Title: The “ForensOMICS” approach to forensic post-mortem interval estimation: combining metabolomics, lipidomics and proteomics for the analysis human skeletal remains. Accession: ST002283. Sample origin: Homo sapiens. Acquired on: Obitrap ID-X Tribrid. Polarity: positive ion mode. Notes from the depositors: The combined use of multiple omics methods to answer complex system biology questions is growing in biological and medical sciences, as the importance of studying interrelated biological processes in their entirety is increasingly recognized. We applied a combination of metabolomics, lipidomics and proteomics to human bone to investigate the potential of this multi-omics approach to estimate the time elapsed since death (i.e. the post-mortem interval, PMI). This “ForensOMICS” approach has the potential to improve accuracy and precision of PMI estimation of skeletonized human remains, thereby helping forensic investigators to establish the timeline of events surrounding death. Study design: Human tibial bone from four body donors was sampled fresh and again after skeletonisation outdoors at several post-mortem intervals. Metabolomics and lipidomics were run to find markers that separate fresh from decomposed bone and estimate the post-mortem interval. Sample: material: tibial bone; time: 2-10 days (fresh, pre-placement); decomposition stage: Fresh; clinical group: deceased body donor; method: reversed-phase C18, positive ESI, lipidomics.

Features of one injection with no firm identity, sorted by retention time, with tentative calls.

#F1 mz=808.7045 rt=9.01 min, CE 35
strong (>30%): 255.1595 [C14H23O4+] 509.3848 [C30H53O6+] 535.4008 575.5040 [C37H67O4+] 577.5184 [C37H69O4+] 773.6293
medium (5-30%): 95.0856 [C7H11+] 109.1012 [C8H13+] 121.1013 [C9H13+] 233.1542 [C15H21O2+] 261.2217 [C18H29O+] 467.4121 491.3748 517.3912
Annotation?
Ion formula probably C49H94NO7+. The spectrum may be mixed.

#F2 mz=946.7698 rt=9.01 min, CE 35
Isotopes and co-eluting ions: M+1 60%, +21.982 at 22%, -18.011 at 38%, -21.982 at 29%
strong (>30%): 601.5209 [C39H69O4+] 603.5355 [C39H71O4+] 613.4839 615.4990 617.5147 [C39H69O5+] 631.4929 [C37H68NaO6+]
medium (5-30%): 95.0856 [C7H11+] 109.1012 [C8H13+] 121.1012 [C9H13+] 275.2009 [C18H27O2+] 339.2903 [C21H39O3+] 493.3889 [C30H53O5+] 533.4200 629.4750 [C37H66NaO6+]
Identity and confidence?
Ion formula probably C55H105NNaO9+. Another ion of the same compound would help confirm this. Confidence 0.57.

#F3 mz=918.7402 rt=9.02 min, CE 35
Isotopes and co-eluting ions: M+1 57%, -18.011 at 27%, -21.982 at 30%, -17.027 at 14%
strong (>30%): 289.1805 [C18H25O3+] 575.5048 [C37H67O4+] 577.5201 [C37H69O4+] 619.4583 [C37H63O7+] 627.4633 645.4741 [C39H65O7+]
medium (5-30%): 95.0856 [C7H11+] 233.1539 [C15H21O2+] 291.1961 [C18H27O3+] 307.1916 [C18H27O4+] 313.2745 [C19H37O3+] 601.4469 [C37H61O6+] 603.4627 [C37H63O6+] 883.7025 [C55H95O8+]
What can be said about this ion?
Ion formula probably C55H100NO9+.

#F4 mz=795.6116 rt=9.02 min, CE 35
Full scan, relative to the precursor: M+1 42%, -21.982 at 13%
strong (>30%): 795.6125 [precursor]
medium (5-30%): 213.1124 [C11H17O4+] 495.3691 [C29H51O6+] 496.3728 513.3561 604.5391
weak (<5%): 109.1012 [C8H13+] 184.0734 [C9H12O4+•] 195.0994 [C9H16NaO3+] 515.3723 522.3867 601.5197 [C39H69O4+] 623.5016 760.6187
Best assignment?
Ion formula probably C48H84NaO7+.

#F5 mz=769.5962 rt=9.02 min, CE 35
strong (>30%): 769.5967 [precursor]
medium (5-30%): 89.0596 133.0858 213.1122 [C11H17O4+] 469.3530 [C27H49O6+] 470.3567 495.3695 [C29H51O6+] 496.3730 513.3564 [C30H50NaO5+] 578.5236 734.6025
weak (<5%): 177.1123 214.1159 478.3626
What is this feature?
Ion formula probably C46H82NaO7+. The spectrum may be mixed.

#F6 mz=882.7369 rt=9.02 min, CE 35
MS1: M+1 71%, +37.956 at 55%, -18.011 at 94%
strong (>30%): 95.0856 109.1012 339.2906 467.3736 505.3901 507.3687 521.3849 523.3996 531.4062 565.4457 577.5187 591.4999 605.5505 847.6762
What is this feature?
By mass alone: 109.1012 C8H13+, 95.0856 C7H11+. Formula: undetermined. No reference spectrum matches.

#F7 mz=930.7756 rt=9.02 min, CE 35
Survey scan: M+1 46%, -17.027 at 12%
strong (>30%): 277.2169 [C18H29O2+] 601.5201 [C39H69O4+] 611.4691 613.4842 [C39H65O5+] 615.4982 [C39H67O5+] 617.5148 [C39H69O5+]
medium (5-30%): 95.0856 [C7H11+] 109.1012 [C8H13+] 275.2008 [C18H27O2+] 575.5044 [C37H67O4+] 599.5049 [C39H67O4+] 631.4957 [C39H67O6+] 877.7274 [C57H97O6+] 895.7387 [C57H99O7+]
Annotation?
Ion formula probably C57H104NO8+.

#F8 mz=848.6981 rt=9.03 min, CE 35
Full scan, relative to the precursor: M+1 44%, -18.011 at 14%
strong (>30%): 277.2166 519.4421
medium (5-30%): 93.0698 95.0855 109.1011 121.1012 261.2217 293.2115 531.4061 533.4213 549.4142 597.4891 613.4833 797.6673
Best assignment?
By mass alone: 121.1012 C9H13+, 109.1011 C8H13+, 95.0855 C7H11+, 93.0698 C7H9+. Formula: undetermined. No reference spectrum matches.
